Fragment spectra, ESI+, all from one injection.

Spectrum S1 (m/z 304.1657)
- 102.055,5 "C4H8NO2+"
- 120.078,9
- 132.081,12 "C9H10N+"
- 144.080,18 "C10H10N+"
- 146.060,38 "C9H8NO+"
- 159.092,20 "C10H11N2+"
- 170.060,8 "C11H8NO+"
- 188.070,100 "C11H10NO2+"
- 189.069,9
- 205.100,11
Result: Tentatively Val-trp, CC(C)C(N)C(=O)NC(Cc1c[nH]c2ccccc12)C(=O)O or a related isomer (C16H21N3O3, [M+H]+). Likely class: Carboxylic acids and derivatives. Confidence 0.63. Eluted at 222 s.
Chance of each structure for C16H21N3O3 [M+H]+: Val-trp, CC(C)C(N)C(=O)NC(Cc1c[nH]c2ccccc12)C(=O)O 0.63; 2-(2-aminopentanoylamino)-3-(1H-indol-3-yl)propanoic acid, CCCC(N)C(=O)NC(Cc1c[nH]c2ccccc12)C(=O)O 0.07; tryptophylvaline, CC(C)C(NC(=O)C(N)Cc1c[nH]c2ccccc12)C(=O)O 0.04; not listed 0.26

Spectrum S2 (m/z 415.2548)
- 86.097,26 "C5H12N+"
- 129.101,7
- 136.078,7
- 159.113,48 "C7H15N2O2+"
- 183.150,8 "C10H19N2O+"
- 197.132,6 "C15H17+"
- 215.139,12 "C10H19N2O3+"
- 229.154,100 "C11H21N2O3+"
- 230.157,14
- 354.094,8
Result: Tentatively CCC(C)C(NC(=O)C1CCCN1C(=O)C(NC(=O)C(N)CO)C(C)C)C(=O)O or a related isomer (C19H34N4O6, [M+H]+). Confidence 0.51. Eluted at 224 s.
Chance of each structure for C19H34N4O6 [M+H]+: CCC(C)C(NC(=O)C1CCCN1C(=O)C(NC(=O)C(N)CO)C(C)C)C(=O)O 0.26; CC(C)CC(NC(=O)C1CCCN1C(=O)C(NC(=O)C(N)CO)C(C)C)C(=O)O (in silico) 0.06; not listed 0.68

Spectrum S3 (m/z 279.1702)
- 86.097,100 "C5H12N+"
- 87.100,9
- 103.053,6
- 120.082,92
- 121.085,5
- 131.047,4
- 149.058,5
- 166.086,12 "C9H12NO2+"
Result: Ion C15H23N2O3+, likely [M+H]+ of C15H22N2O3; structure open. Likely class: Carboxylic acids and derivatives. This scan alone may not settle the call. Confidence 0.70. Eluted at 229 s.

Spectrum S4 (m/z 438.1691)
- 134.060,6 "C8H8NO+"
- 136.075,14 "C8H10NO+"
- 148.075,19 "C9H10NO+"
- 166.086,11 "C9H12NO2+"
- 176.070,7 "C10H10NO2+"
- 194.081,100 "C10H12NO3+"
- 195.085,7
- 271.144,9 "C16H19N2O2+"
- 289.155,6 "C16H21N2O3+"
- 438.164,6 "C20H28N3O6S+ (precursor)"
Result: Ion C20H28N3O6S+, likely [M+H]+ of C20H27N3O6S; structure open. Confidence 0.84. Eluted at 230 s.

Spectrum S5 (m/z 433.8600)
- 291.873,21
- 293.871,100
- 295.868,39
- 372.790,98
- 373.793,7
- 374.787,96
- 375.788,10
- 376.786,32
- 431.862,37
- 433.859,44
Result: Likely inorganic or metal-containing ion. Confidence 0.80. Eluted at 233 s.

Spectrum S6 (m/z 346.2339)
- 86.096,24 "C5H12N+"
- 101.071,16 "C4H9N2O+"
- 120.083,9
- 129.104,5
- 142.123,16 "C8H16NO+"
- 143.121,9
- 169.134,6 "C9H17N2O+"
- 187.144,100 "C9H19N2O2+"
- 188.146,10
- 245.184,6
Result: Tentatively Thr-Leu-Ile, CCC(C)C(NC(=O)C(CC(C)C)NC(=O)C(N)C(C)O)C(=O)O or a related isomer (C16H31N3O5, [M+H]+). Confidence 0.51. Eluted at 234 s.
Chance of each structure for C16H31N3O5 [M+H]+: Thr-Ile-Leu, CCC(C)C(NC(=O)C(N)C(C)O)C(=O)NC(CC(C)C)C(=O)O 0.10; Thr-Ile-Ile, CCC(C)C(NC(=O)C(NC(=O)C(N)C(C)O)C(C)CC)C(=O)O 0.08; Thr-Leu-Ile, CCC(C)C(NC(=O)C(CC(C)C)NC(=O)C(N)C(C)O)C(=O)O 0.05; Thr-Leu-Leu, CC(C)CC(NC(=O)C(CC(C)C)NC(=O)C(N)C(C)O)C(=O)O 0.04; not listed 0.73

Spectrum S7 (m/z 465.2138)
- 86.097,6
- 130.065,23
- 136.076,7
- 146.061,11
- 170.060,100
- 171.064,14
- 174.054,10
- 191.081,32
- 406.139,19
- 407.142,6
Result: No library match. Formula: undetermined. Neutral losses: C3H9N to 406.139. Fragments with one fitting formula: 136.076 C8H10NO+, 130.065 C9H8N+, 86.097 C5H12N+. Commonly read as 130.065 (indole methylene), though other structures fit. Eluted at 239 s.

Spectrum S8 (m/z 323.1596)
- 96.082,5 "C6H10N+"
- 124.075,17 "C7H10NO+"
- 136.076,45 "C8H10NO+"
- 164.071,100 "C9H10NO2+"
- 165.074,6
- 182.081,16 "C9H12NO3+"
Result: Ion formula probably C16H23N2O5+. Confidence 0.51. Eluted at 244 s.

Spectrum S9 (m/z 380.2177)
- 108.081,13 "C7H10N+"
- 122.061,14 "C7H8NO+"
- 124.075,10 "C7H10NO+"
- 136.076,27 "C8H10NO+"
- 164.070,100 "C9H10NO2+"
- 165.074,12
- 182.080,13 "C9H12NO3+"
- 198.058,12
- 222.076,8 "C11H12NO4+"
- 317.149,13 "C17H21N2O4+ (loss of C2H9NO)"
Result: Ion formula probably C19H30N3O5+. Confidence 0.80. Eluted at 247 s.

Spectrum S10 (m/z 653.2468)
- 343.166,100 "C19H23N2O4+"
- 344.171,54 "C17H30NO2S2+"
- 345.177,15
- 450.201,11
- 464.218,35
- 465.226,92
- 466.232,84
- 467.236,21
- 530.177,20 "C26H32N3O5S2+"
- 653.248,40 "C33H41N4O6S2+ (precursor)"
Result: Ion formula probably C33H41N4O6S2+. Confidence 0.68. Eluted at 250 s.

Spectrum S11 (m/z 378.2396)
- 86.097,12 "C5H12N+"
- 108.079,12
- 120.081,31 "C8H10N+"
- 122.060,13 "C7H8NO+"
- 136.075,26 "C8H10NO+"
- 164.071,100 "C9H10NO2+"
- 172.115,9
- 182.081,19 "C9H12NO3+"
- 185.164,19
- 198.057,15
Result: Ion C20H32N3O4+, likely [M+H]+ of C20H31N3O4; structure open. This scan alone may not settle the call. Confidence 0.74. Eluted at 251 s.
Chance of each structure for C20H31N3O4 [M+H]+: Val-Leu-Phe, CC(C)CC(NC(=O)C(N)C(C)C)C(=O)NC(Cc1ccccc1)C(=O)O 0.13; Val-Ile-Phe, CCC(C)C(NC(=O)C(N)C(C)C)C(=O)NC(Cc1ccccc1)C(=O)O 0.06; not listed 0.81

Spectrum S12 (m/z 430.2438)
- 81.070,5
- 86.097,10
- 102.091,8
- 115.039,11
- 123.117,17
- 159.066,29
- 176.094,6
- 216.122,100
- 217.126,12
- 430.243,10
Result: The ion is C21H36NO8+. Eluted at 256 s.

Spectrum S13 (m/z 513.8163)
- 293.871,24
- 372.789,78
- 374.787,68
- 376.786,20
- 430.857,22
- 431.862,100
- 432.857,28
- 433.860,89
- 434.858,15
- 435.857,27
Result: Likely inorganic or metal-containing ion. Confidence 0.80. Eluted at 267 s.

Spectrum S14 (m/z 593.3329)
- 343.165,100 "C19H23N2O4+"
- 344.172,79 "C19H24N2O4+•"
- 345.176,16
- 466.235,5 "C26H32N3O5+"
- 467.240,5
- 468.249,15 "C26H34N3O5+"
- 469.255,10
- 591.316,14
- 593.333,27 "C33H45N4O6+ (precursor)"
Result: Ion C33H45N4O6+, likely [M+H]+ of C33H44N4O6; structure open. Likely class: Tetrapyrroles and derivatives. Confidence 0.88. Eluted at 282 s.
Chance of each structure for C33H44N4O6 [M+H]+: CCC1=C(C)C(=O)NC1CC1=NC(=Cc2[nH]c(CC3NC(=O)C(CC)C3C)c(C)c2CCC(=O)O)C(CCC(=O)O)=C1C (in silico) 0.12; CCC=C(C)C(Cc1[nH]c(C=C2N=C(CC3NC(=O)C(C)=C3CC)C(C)=C2CCC(=O)O)c(CCC(=O)O)c1C)NC=O 0.04; not listed 0.84

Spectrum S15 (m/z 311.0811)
- 92.050,15 "C6H6N+ (piece *c1ccc(N)cc1)"
- 108.045,40 "C6H6NO+"
- 154.061,11 "C6H8N3O2+ (piece *Nc1cc(OC)nc(OC)n1)"
- 155.069,7
- 156.011,35 "C6H6NO2S+ (piece *S(=O)(=O)c1ccc(N)cc1)"
- 156.077,100 "C6H10N3O2+ (piece *Nc1cc(OC)nc(OC)n1)"
- 173.058,9
- 218.023,8 "C6H8N3O4S+ (piece *S(=O)(=O)Nc1cc(OC)nc(OC)n1)"
- 245.103,10 "C12H13N4O2+ (loss of H2O2S)"
- 311.081,14 "C12H15N4O4S+ (precursor)"
Result: Likely Sulfadimethoxine, COc1cc(NS(=O)(=O)c2ccc(N)cc2)nc(OC)n1 (C12H14N4O4S, [M+H]+). Likely class: Benzene and substituted derivatives. Confidence 0.79. Eluted at 290 s.
Chance of each structure for C12H14N4O4S [M+H]+: Sulfadimethoxine, COc1cc(NS(=O)(=O)c2ccc(N)cc2)nc(OC)n1 0.79; sulphamoprine, COc1cc(OC)nc(NS(=O)(=O)c2ccc(N)cc2)n1 0.09; Sulfadoxine, COc1ncnc(NS(=O)(=O)c2ccc(N)cc2)c1OC 0.05; not listed 0.07

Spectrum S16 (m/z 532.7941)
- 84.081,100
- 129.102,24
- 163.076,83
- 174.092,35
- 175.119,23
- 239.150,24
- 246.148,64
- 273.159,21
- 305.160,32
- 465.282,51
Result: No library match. Formula: undetermined. Fragments with one fitting formula: 129.102 C6H13N2O+, 84.081 C5H10N+. Commonly read as 84.081 (lysine or pipecolate immonium), though other structures fit. Eluted at 300 s.

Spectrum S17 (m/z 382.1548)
- 150.957,4
- 182.050,100 "C6H8N5S+"
- 183.050,4
- 184.045,5
- 194.051,27 "C9H10N2OS+•"
- 250.112,70 "C11H16N5S+ (piece *n1cnc2c(NCC=C(C)C)nc(SC)nc21)"
- 251.116,9
Result: Likely CSc1nc(NCC=C(C)C)c2ncn(C3OC(CO)C(O)C3O)c2n1 (C16H23N5O4S, [M+H]+). Confidence 0.77. Eluted at 310 s.
Chance of each structure for C16H23N5O4S [M+H]+: CSc1nc(NCC=C(C)C)c2ncn(C3OC(CO)C(O)C3O)c2n1 0.77; not listed 0.23

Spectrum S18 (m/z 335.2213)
- 105.070,13 "C8H9+"
- 121.101,30 "C9H13+"
- 131.086,20 "C10H11+"
- 133.100,14 "C10H13+"
- 135.081,16 "C9H11O+"
- 145.101,11 "C11H13+"
- 149.096,100 "C10H13O+"
- 173.133,11 "C13H17+"
- 177.092,11
- 201.126,26
Result: Ion C20H31O4+, likely [M+H]+ of C20H30O4; structure open. Confidence 0.74. Eluted at 320 s.

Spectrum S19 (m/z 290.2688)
- 88.076,15 "C4H10NO+"
- 118.086,8 "C5H12NO2+"
- 122.081,5 "C4H12NO3+"
- 242.248,100 "C15H32NO+ (loss of CH4O2)"
- 243.252,16
- 272.260,4
- 290.269,38 "C16H36NO3+ (precursor)"
Result: Ion C16H36NO3+, likely [M+H]+ of C16H35NO3; structure open. Likely class: Organonitrogen compounds. Confidence 0.81. Eluted at 329 s.
Chance of each structure for C16H35NO3 [M+H]+: N,N-bis(2-hydroxyethyl)dodecan-1-amine oxide, CCCCCCCCCCCC[N+]([O-])(CCO)CCO 0.46; not listed 0.54

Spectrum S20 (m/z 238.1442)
- 109.065,4 "C7H9O+"
- 119.086,6 "C9H11+"
- 136.111,19 "C9H14N+"
- 148.076,24 "C9H10NO+ (loss of C4H10O2)"
- 178.123,100 "C11H16NO+ (loss of C2H4O2)"
- 179.125,11
- 238.143,8 "C13H20NO3+ (precursor)"
Result: Ion C13H20NO3+, likely [M+H]+ of C13H19NO3; structure open. Confidence 0.85. Eluted at 337 s.

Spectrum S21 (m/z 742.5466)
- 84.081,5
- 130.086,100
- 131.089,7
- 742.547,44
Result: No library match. Ranked ion formulas (unconfirmed): C41H76NO10+ (86% of fragment height). Top candidate: [M+H]+ of C41H75NO10. If C41H76NO10+: main product ions: 130.086 C6H12NO2+, 84.081 C5H10N+. Eluted at 351 s.

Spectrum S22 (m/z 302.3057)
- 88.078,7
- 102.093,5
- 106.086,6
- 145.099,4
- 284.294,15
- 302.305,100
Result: The ion is C18H40NO2+. Eluted at 354 s.

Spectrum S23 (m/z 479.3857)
- 93.071,6 "C7H9+"
- 114.055,6 "C5H8NO2+"
- 114.103,12
- 116.071,48 "C5H10NO2+"
- 158.081,22 "C7H12NO3+"
- 380.304,7 "C22H40N2O3+•"
- 397.331,23 "C24H45O4+ (loss of C4H6N2)"
- 402.301,13 "C25H40NO3+ (loss of C3H11NO)"
- 420.311,37 "C25H42NO4+ (loss of C3H9N)"
- 479.386,100 "C28H51N2O4+ (precursor)"
Result: Ion formula probably C28H51N2O4+. This scan alone may not settle the call. Confidence 0.83. Eluted at 357 s.

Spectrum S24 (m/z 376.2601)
- 208.146,6 "C13H20O2+•"
- 209.128,22 "C11H17N2O2+"
- 218.128,10 "C12H16N3O+"
- 275.176,12 "C16H23N2O2+ (piece *c1cc(NC(=O)C(C)(C)C)cc(NC(=O)C(C)(C)C)c1)"
- 292.203,31 "C16H26N3O2+ (piece *Nc1cc(NC(=O)C(C)(C)C)cc(NC(=O)C(C)(C)C)c1)"
- 293.187,17 "C16H25N2O3+ (loss of C5H9N)"
- 302.186,33 "C17H24N3O2+ (loss of C4H10O)"
- 303.191,9
- 358.250,5 "C21H32N3O2+ (loss of H2O)"
- 376.260,100 "C21H34N3O3+ (precursor)"
Result: Likely CC(C)(C)C(=O)Nc1cc(NC(=O)C(C)(C)C)cc(NC(=O)C(C)(C)C)c1 (C21H33N3O3, [M+H]+). Likely class: Benzene and substituted derivatives. Confidence 0.70. Eluted at 368 s.
Chance of each structure for C21H33N3O3 [M+H]+: CC(C)(C)C(=O)Nc1cc(NC(=O)C(C)(C)C)cc(NC(=O)C(C)(C)C)c1 0.70; not listed 0.30

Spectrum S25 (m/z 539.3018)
- 142.938,16
- 184.074,7
- 200.953,6
- 423.320,8
- 441.334,68 "C27H46NaO3+ (loss of H2O4S)"
- 442.337,15
- 443.342,6
- 459.343,100 "C27H48NaO4+ (loss of SO3)"
- 460.351,30
Result: Ion C27H48NaO7S+, likely [M+Na]+ of C27H48O7S; structure open. Likely class: Steroids and steroid derivatives. This scan alone may not settle the call. Confidence 0.91. Eluted at 373 s.

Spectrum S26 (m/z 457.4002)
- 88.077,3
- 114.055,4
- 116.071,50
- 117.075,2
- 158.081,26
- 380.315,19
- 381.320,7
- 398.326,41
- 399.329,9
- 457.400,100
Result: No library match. Ranked ion formulas (unconfirmed): C26H53N2O4+ (60% of fragment height). Top candidate: [M+H]+ of C26H52N2O4. If C26H53N2O4+: main product ions: 398.326 C23H44NO4+, 380.315 C23H42NO3+, 158.081 C7H12NO3+, 116.071 C5H10NO2+, 114.055 C5H8NO2+. Neutral losses: C3H9N to 398.326. Eluted at 377 s.

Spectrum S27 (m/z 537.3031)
- 121.102,2 "C9H13+"
- 131.088,4
- 145.100,3 "C11H13+"
- 147.117,2 "C11H15+"
- 173.132,2 "C13H17+"
- 187.148,2 "C14H19+"
- 201.127,2 "C14H17O+"
- 201.166,2
- 267.211,3 "C20H27+"
- 537.303,100 "C27H46NaO9+ (precursor)"
Result: Ion formula probably C27H46NaO9+. Confidence 0.79. Eluted at 396 s.

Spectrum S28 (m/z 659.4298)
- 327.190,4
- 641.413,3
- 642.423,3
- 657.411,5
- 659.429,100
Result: Ion formula probably C40H60NaO6+. This scan alone may not settle the call. Eluted at 409 s.

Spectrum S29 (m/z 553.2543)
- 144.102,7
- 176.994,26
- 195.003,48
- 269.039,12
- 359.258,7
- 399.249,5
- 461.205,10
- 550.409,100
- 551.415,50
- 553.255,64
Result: The ion is C26H43NaO9P+. This scan alone may not settle the call. Some main peaks are unassigned, so the spectrum may be mixed. Eluted at 410 s.

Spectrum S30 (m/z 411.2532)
- 91.055,19 "C7H7+"
- 93.069,12 "C7H9+"
- 105.070,12 "C8H9+"
- 107.085,12 "C8H11+"
- 131.086,17 "C10H11+"
- 133.101,14 "C10H13+"
- 139.039,35 "C7H7O3+"
- 153.018,100 "C7H5O4+"
- 154.022,12
- 195.064,13 "C10H11O4+"
Result: Tentatively CCC=CCC=CCC=CCC=CCC=CCCCC(=O)c1c(O)cc(O)cc1O or a related isomer (C26H34O4, [M+H]+). Confidence 0.52. Eluted at 420 s.
Chance of each structure: CCC=CCC=CCC=CCC=CCC=CCCCC(=O)c1c(O)cc(O)cc1O as [M+H]+ 0.31; CCCC(O)CC=CCC=CCC=CCC=CCCCC(=O)c1c(O)cc(O)cc1O as [M+H-H2O]+ 0.03; not listed 0.66

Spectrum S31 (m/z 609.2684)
- 199.022,17
- 200.953,27
- 433.235,96 "C26H34NaO4+"
- 434.242,23 "C26H35NaO4+•"
- 537.249,19 "C31H37O8+ (loss of CH5NaO2)"
- 538.258,100 "C31H38O8+•"
- 539.259,27
- 565.279,16 "C31H42NaO8+ (loss of CO2)"
- 567.295,72
- 568.300,40
Result: Ion C32H42NaO10+, likely [M+Na]+ of C32H42O10; structure open. This scan alone may not settle the call. Confidence 0.82. Eluted at 421 s.

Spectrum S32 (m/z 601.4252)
- 151.074,11
- 165.091,26 "C10H13O2+"
- 167.107,12 "C10H15O2+"
- 199.149,12
- 203.143,16 "C14H19O+"
- 221.154,100 "C14H21O2+"
- 222.158,12
- 287.200,57 "C19H27O2+"
- 301.216,12 "C20H29O2+"
- 601.428,22 "C40H57O4+ (precursor)"
Result: Ion formula probably C40H57O4+. Confidence 0.87. Eluted at 427 s.

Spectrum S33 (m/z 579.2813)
- 230.992,9
- 249.003,9
- 341.051,5 "C9H18NaO10S+"
- 353.266,100 "C19H38NaO4+"
- 354.269,21
- 579.280,13 "C25H48NaO11S+ (precursor)"
Result: Likely the lipid SQMG 16:0 (C25H48O11S, [M+Na]+). Confidence 0.75. Eluted at 438 s.

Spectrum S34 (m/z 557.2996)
- 95.086,10 "C7H11+"
- 109.102,7 "C8H13+"
- 191.002,5 "C2H7O10+"
- 239.238,48 "C16H31O+"
- 240.242,7
- 257.246,9
- 313.274,100 "C19H37O3+"
- 314.277,17
- 331.284,6 "C19H39O4+"
- 555.314,5
Result: A weak lead: SQMG 16:0, C25H48O11S, [M+H]+. Confidence 0.66. Eluted at 438 s.

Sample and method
Source: Kyphosus cinerascens
Mass spectrometer: maXis
Preparation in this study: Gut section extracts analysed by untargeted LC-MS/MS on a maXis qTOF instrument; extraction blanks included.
Setting: wild-caught
Treatment: wild diet
Material: gut (foregut or midgut)
Data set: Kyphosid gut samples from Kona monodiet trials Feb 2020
Keywords: fish, seaweed, digestion, metabolomics
Repository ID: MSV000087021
